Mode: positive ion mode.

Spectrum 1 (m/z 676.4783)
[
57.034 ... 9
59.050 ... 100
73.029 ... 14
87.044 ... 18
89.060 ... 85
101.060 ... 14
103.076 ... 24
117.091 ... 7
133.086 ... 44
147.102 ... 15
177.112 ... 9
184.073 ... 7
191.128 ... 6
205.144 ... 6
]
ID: Ranked ion formulas (unconfirmed): C39H66NO8+ 0.54. Top candidate: [M+H]+ of C39H65NO8. Under C39H66NO8+: assigned ions: 205.144 C10H21O4+, 191.128 C9H19O4+, 147.102 C7H15O3+, 117.091 C6H13O2+, 103.076 C5H11O2+, 101.060 C5H9O2+, 87.044 C4H7O2+, 73.029 C3H5O2+, 59.050 C3H7O+, 57.034 C3H5O+. tR 8.1 min.

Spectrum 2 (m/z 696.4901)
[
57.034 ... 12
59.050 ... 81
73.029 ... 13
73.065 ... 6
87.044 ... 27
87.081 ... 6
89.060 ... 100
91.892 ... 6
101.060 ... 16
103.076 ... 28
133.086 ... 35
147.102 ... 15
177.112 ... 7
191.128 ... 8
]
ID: Ranked ion formulas (unconfirmed): C35H70NO12+ 0.64. Top candidate: [M+NH4]+ of C35H66O12. Under C35H70NO12+: main product ions: 191.128 C9H19O4+, 177.112 C8H17O4+, 147.102 C7H15O3+, 133.086 C6H13O3+, 103.076 C5H11O2+, 101.060 C5H9O2+, 89.060 C4H9O2+, 87.081 C5H11O+, 87.044 C4H7O2+, 73.065 C4H9O+, 73.029 C3H5O2+, 59.050 C3H7O+, 57.034 C3H5O+. tR 6.5 min.

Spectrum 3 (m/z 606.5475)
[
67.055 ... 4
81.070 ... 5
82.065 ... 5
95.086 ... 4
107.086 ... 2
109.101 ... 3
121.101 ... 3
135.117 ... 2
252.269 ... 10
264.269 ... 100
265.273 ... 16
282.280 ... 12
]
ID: Probably Cer 38:3;O3, C38H71NO4, as [M+H]+. Estimated probability 0.77. tR 7.6 min.
Annotated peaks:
  67.055: C5H7+
  81.070: C6H9+
  82.065: C5H8N+
  95.086: C7H11+
  252.269: C17H34N+
  264.269: C18H34N+
  282.280: C18H36NO+

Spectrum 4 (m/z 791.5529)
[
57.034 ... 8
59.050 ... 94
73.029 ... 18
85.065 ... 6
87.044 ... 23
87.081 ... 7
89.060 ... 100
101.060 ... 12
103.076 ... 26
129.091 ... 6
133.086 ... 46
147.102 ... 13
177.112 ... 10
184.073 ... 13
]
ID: Low-mass fragments fit 147.102 C7H15O3+, 133.086 C6H13O3+, 129.091 C7H13O2+, 103.076 C5H11O2+, 101.060 C5H9O2+, 89.060 C4H9O2+, 87.081 C5H11O+, 87.044 C4H7O2+, 85.065 C5H9O+, 73.029 C3H5O2+, 59.050 C3H7O+, 57.034 C3H5O+. Possible markers: 133.086 (polyethylene glycol unit), 89.060 (polyethylene glycol unit). tR 6.7 min.

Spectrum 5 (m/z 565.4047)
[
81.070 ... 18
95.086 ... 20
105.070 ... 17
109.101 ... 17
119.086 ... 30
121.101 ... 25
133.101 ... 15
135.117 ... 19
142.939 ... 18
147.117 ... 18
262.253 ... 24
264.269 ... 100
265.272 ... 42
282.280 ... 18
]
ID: Low-mass fragments fit 147.117 C11H15+, 135.117 C10H15+, 133.101 C10H13+, 121.101 C9H13+, 119.086 C9H11+, 109.101 C8H13+, 105.070 C8H9+, 95.086 C7H11+, 81.070 C6H9+. tR 7.1 min.

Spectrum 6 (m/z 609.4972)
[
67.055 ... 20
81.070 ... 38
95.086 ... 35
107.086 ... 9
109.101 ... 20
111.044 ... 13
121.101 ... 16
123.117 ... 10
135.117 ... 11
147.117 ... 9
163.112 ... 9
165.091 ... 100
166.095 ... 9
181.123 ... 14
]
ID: Ranked ion formulas (unconfirmed): C34H65N4O5+ 0.08. Low-mass fragments fit 165.091 C10H13O2+, 163.112 C11H15O+, 147.117 C11H15+, 135.117 C10H15+, 123.117 C9H15+, 121.101 C9H13+, 111.044 C6H7O2+, 109.101 C8H13+, 107.086 C8H11+, 95.086 C7H11+, 81.070 C6H9+, 67.055 C5H7+. tR 7.4 min.

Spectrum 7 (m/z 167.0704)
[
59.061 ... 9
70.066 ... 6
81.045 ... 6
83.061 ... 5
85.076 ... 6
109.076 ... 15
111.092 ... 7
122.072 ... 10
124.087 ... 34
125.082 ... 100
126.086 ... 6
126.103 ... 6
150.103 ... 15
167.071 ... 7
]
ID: Low-mass fragments fit 122.072 C6H8N3+, 109.076 C6H9N2+, 85.076 C4H9N2+, 59.061 C2H7N2+. tR 7.2 min.

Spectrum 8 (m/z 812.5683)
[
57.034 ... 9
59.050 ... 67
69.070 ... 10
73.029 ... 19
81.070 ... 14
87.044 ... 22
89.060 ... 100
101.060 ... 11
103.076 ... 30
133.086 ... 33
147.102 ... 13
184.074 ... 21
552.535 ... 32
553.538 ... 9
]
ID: C41H83NO12P+; most likely C41H82NO12P as [M+H]+. No structure assigned. Class: Sphingolipids. Estimated probability 0.87. tR 8.2 min.
Annotated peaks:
  57.034: C3H5O+
  59.050: C3H7O+
  69.070: C5H9+
  73.029: C3H5O2+
  81.070: C6H9+
  87.044: C4H7O2+
  101.060: C5H9O2+
  103.076: C5H11O2+
  147.102: C7H15O3+
  184.074: C5H15NO4P+
  552.535: C35H70NO3+

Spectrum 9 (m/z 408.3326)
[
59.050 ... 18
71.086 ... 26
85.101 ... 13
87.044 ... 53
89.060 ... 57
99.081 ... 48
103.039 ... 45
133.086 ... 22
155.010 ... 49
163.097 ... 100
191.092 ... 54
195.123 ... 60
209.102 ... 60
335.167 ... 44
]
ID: C21H46NO6+; most likely C21H42O6 as [M+NH4]+. No structure assigned. Estimated probability 0.89. tR 6.1 min.
Chance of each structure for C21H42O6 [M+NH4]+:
  2-[2-[2-(2-tridecoxyethoxy)ethoxy]ethoxy]acetic acid, CCCCCCCCCCCCCOCCOCCOCCOCC(=O)O 0.30
  none of these 0.70
Annotated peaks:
  59.050: C3H7O+
  71.086: C5H11+
  85.101: C6H13+
  87.044: C4H7O2+
  99.081: C6H11O+
  103.039: C4H7O3+
  163.097: C7H15O4+
  191.092: C8H15O5+
  195.123: C8H19O5+
  209.102: C8H17O6+ (loss of C13H29N)

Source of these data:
Organism: Mus musculus
MS platform: Q Exactive
Study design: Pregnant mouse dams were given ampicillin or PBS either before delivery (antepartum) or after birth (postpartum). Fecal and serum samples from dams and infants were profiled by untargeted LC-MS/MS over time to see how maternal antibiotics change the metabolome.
Preparation in this study: Feces extracted with cold 50% methanol (10 uL per mg), bead homogenized. UHPLC Kinetex C18, water/acetonitrile with 0.1% formic acid, 10 min gradient, Q Exactive, positive ESI, DDA.
Sample: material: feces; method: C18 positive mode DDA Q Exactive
Data set: Maternal Infant Mouse Antibiotics
Repository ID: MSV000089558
